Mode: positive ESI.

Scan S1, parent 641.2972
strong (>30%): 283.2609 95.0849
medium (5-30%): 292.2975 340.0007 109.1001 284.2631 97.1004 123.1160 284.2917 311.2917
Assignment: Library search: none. No confident formula. Low-mass fragments fit 123.1160 C9H15+, 109.1001 C8H13+, 97.1004 C7H13+, 95.0849 C7H11+. It comes off at 3664 s.

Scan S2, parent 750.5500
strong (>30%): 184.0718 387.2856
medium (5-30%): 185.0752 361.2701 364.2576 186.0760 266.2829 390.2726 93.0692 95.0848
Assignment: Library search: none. No confident formula. Low-mass fragments fit 95.0848 C7H11+, 93.0692 C7H9+. It comes off at 3678 s.

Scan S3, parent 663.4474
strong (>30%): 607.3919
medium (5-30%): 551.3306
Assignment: Best ion formula, uncertain: C42H64O4P+. It comes off at 3700 s.

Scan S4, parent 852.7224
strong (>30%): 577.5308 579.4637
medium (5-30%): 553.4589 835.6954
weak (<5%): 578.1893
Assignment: Composition C51H98NO8+; not identified further. A better scan would help confirm this. It comes off at 3708 s.

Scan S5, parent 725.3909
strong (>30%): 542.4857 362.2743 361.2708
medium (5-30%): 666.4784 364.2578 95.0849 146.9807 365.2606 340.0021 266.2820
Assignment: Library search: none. No confident formula. Low-mass fragments fit 95.0849 C7H11+. It comes off at 3712 s.

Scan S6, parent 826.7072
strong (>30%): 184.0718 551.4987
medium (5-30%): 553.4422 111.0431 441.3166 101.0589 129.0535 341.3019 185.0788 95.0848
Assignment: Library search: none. No confident formula. Low-mass fragments fit 129.0535 C6H9O3+, 111.0431 C6H7O2+, 101.0589 C5H9O2+, 95.0848 C7H11+. It comes off at 3718 s.

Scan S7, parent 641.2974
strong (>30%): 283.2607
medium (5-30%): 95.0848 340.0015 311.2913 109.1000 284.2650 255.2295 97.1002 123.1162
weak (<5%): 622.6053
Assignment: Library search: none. No confident formula. Low-mass fragments fit 123.1162 C9H15+, 109.1000 C8H13+, 97.1002 C7H13+, 95.0848 C7H11+. It comes off at 3729 s.

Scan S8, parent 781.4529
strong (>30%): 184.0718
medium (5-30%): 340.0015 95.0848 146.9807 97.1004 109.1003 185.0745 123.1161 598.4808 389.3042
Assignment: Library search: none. No confident formula. Low-mass fragments fit 123.1161 C9H15+, 109.1003 C8H13+, 97.1004 C7H13+, 95.0848 C7H11+. It comes off at 3733 s.

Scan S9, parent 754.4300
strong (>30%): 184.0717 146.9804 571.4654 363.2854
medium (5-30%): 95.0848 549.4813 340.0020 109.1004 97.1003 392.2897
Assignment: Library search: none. No confident formula. Low-mass fragments fit 109.1004 C8H13+, 97.1003 C7H13+, 95.0848 C7H11+. It comes off at 3736 s.

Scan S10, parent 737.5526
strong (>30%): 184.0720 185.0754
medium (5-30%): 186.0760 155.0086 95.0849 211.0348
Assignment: Likely the lipid SM 37:5;O2 (C42H77N2O6P, [M+H]+). Estimated probability 0.77. It comes off at 3738 s.
Peak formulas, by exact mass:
  211.0348 C6H12O6P+
  184.0720 C5H15NO4P+
  155.0086 C3H8O5P+
  95.0849 C7H11+

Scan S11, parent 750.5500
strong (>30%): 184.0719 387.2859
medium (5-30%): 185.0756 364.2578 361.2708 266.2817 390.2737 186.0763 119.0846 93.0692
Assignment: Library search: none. No confident formula. Low-mass fragments fit 119.0846 C9H11+, 93.0692 C7H9+. It comes off at 3744 s.

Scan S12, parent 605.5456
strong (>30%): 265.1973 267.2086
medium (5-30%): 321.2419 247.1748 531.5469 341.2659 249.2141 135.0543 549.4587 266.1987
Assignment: Composition C39H73O4+; not identified further. A better scan would help confirm this. It comes off at 3753 s.

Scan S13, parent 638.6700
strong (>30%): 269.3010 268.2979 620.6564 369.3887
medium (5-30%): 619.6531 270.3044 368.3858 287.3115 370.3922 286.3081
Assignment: Reads as inorganic or metal-containing ion. A better scan would help confirm this. Estimated probability 0.78. It comes off at 3774 s.

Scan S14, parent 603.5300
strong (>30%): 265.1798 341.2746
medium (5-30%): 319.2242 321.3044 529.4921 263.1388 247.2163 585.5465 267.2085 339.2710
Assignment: Composition C39H71O4+; not identified further. A better scan would help confirm this. It comes off at 3777 s.

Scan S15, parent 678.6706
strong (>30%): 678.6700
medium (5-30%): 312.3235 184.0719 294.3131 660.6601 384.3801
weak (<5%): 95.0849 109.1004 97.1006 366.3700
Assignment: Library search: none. No confident formula. Precursor loses H2O to 660.6601. Low-mass fragments fit 109.1004 C8H13+, 97.1006 C7H13+, 95.0849 C7H11+. It comes off at 3794 s.

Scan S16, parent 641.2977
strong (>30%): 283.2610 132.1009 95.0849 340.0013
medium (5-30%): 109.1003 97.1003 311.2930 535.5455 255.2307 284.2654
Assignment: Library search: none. No confident formula. Low-mass fragments fit 132.1009 C6H14NO2+, 109.1003 C8H13+, 97.1003 C7H13+, 95.0849 C7H11+. It comes off at 3795 s.

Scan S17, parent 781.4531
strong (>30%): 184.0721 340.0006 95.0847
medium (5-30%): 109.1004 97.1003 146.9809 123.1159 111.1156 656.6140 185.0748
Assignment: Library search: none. No confident formula. Low-mass fragments fit 123.1159 C9H15+, 111.1156 C8H15+, 109.1004 C8H13+, 97.1003 C7H13+, 95.0847 C7H11+. It comes off at 3799 s.

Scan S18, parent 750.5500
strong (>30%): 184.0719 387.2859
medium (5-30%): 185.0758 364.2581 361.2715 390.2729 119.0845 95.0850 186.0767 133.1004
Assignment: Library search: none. No confident formula. Low-mass fragments fit 133.1004 C10H13+, 119.0845 C9H11+, 95.0850 C7H11+. It comes off at 3808 s.

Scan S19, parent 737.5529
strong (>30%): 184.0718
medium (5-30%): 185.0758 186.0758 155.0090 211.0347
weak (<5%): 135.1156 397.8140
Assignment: Likely the lipid SM 37:5;O2 (C42H77N2O6P, [M+H]+). Estimated probability 0.76. It comes off at 3810 s.
Peak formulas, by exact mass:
  211.0347 C6H12O6P+
  184.0718 C5H15NO4P+
  155.0090 C3H8O5P+
  135.1156 C10H15+

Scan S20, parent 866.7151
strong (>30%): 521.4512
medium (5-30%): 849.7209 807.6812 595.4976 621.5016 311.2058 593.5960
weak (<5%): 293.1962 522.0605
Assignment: Best ion formula, uncertain: C55H96NO6+. It comes off at 3834 s.
Peak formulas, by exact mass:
  807.6812 C53H91O5+ (C2H5NO lost)
  621.5016 C38H69O6+
  593.5960 C43H77+
  521.4512 C33H61O4+

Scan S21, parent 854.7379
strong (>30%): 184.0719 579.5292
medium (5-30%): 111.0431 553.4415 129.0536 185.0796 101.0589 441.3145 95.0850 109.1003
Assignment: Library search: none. No confident formula. Low-mass fragments fit 129.0536 C6H9O3+, 111.0431 C6H7O2+, 109.1003 C8H13+, 101.0589 C5H9O2+, 95.0850 C7H11+. It comes off at 3839 s.

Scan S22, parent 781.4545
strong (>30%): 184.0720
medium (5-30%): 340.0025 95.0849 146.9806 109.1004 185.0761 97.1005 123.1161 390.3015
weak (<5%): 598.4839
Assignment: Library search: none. No confident formula. Low-mass fragments fit 123.1161 C9H15+, 109.1004 C8H13+, 97.1005 C7H13+, 95.0849 C7H11+. It comes off at 3862 s.

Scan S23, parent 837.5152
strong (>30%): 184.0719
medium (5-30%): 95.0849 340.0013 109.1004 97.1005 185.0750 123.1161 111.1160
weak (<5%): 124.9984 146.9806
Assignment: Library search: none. No confident formula. Low-mass fragments fit 123.1161 C9H15+, 111.1160 C8H15+, 109.1004 C8H13+, 97.1005 C7H13+, 95.0849 C7H11+. It comes off at 3863 s.

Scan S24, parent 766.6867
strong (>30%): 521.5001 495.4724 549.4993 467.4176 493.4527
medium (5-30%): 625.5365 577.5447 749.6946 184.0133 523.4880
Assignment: Best ion formula, uncertain: C47H92NO6+. A better scan would help confirm this. It comes off at 3866 s.

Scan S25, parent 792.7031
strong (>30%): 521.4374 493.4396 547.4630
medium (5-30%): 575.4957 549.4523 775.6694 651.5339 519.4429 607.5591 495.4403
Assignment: Best ion formula, uncertain: C49H94NO6+. A better scan would help confirm this. Much of the strong signal is not assigned to this ion. It comes off at 3871 s.

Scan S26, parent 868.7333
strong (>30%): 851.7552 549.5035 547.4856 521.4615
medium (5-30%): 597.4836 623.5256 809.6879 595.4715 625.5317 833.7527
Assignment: Best ion formula, uncertain: C55H98NO6+. It comes off at 3876 s.

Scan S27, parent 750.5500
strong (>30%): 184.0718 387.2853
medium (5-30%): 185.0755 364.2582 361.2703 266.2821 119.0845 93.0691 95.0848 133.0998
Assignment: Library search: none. No confident formula. Low-mass fragments fit 133.0998 C10H13+, 119.0845 C9H11+, 95.0848 C7H11+, 93.0691 C7H9+. It comes off at 3876 s.

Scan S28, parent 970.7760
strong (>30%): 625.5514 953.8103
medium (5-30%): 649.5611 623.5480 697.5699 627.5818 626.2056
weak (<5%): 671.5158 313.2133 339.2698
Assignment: Best ion formula, uncertain: C63H104NO6+. It comes off at 3906 s.
Peak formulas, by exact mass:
  697.5699 C45H77O5+
  649.5611 C40H75NO5+•
  627.5818 C46H75+
  625.5514 C42H73O3+
  623.5480 C46H71+
  313.2133 C21H29O2+

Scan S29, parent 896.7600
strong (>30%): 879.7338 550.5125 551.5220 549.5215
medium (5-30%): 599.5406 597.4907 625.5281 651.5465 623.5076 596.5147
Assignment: Best ion formula, uncertain: C57H102NO6+. A better scan would help confirm this. Estimated probability 0.69. It comes off at 3919 s.
Peak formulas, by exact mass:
  879.7338 C57H99O6+ (NH3 lost)
  549.5215 C36H69O3+

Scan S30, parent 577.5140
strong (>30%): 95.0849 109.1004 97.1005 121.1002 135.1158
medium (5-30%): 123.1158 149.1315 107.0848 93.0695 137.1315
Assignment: Likely formula C37H70O5 ([M+H-H2O]+, ion C37H69O4+). Class: Glycerolipids. Estimated probability 0.91. It comes off at 3924 s.
Peak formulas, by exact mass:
  149.1315 C11H17+
  137.1315 C10H17+
  135.1158 C10H15+
  123.1158 C9H15+
  121.1002 C9H13+
  109.1004 C8H13+
  107.0848 C8H11+
  97.1005 C7H13+
  95.0849 C7H11+
  93.0695 C7H9+

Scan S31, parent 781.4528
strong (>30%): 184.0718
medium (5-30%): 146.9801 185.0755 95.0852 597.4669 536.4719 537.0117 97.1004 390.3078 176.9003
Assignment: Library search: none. No confident formula. Low-mass fragments fit 97.1004 C7H13+, 95.0852 C7H11+. It comes off at 3926 s.

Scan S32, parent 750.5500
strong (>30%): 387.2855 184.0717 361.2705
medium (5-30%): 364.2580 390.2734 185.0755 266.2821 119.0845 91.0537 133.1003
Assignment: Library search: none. No confident formula. Low-mass fragments fit 133.1003 C10H13+, 119.0845 C9H11+, 91.0537 C7H7+. It comes off at 3938 s.

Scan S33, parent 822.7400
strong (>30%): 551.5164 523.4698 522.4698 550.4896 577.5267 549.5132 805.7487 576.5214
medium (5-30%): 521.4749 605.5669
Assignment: Best ion formula, uncertain: C51H98NO6+. The selected precursor is its M+2 isotope peak. It comes off at 3961 s.

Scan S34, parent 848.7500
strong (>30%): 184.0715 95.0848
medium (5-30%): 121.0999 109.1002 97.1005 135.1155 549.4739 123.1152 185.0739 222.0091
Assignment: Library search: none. No confident formula. Low-mass fragments fit 135.1155 C10H15+, 123.1152 C9H15+, 121.0999 C9H13+, 109.1002 C8H13+, 97.1005 C7H13+, 95.0848 C7H11+. It comes off at 3973 s.

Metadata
Source: Homo sapiens
Acquired on: LTQ Orbitrap Velos
Preparation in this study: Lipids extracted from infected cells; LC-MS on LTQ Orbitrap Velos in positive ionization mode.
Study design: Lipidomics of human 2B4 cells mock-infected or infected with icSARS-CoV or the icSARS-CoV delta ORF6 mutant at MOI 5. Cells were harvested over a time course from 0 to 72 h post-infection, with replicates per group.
Treatment: mock infection
Method: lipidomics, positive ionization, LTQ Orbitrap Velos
Dose: MOI 5
Strain: 2B4
Time: 24 h post-infection
Material: cells
Study: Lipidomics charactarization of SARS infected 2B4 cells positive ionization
Tags: proteomics
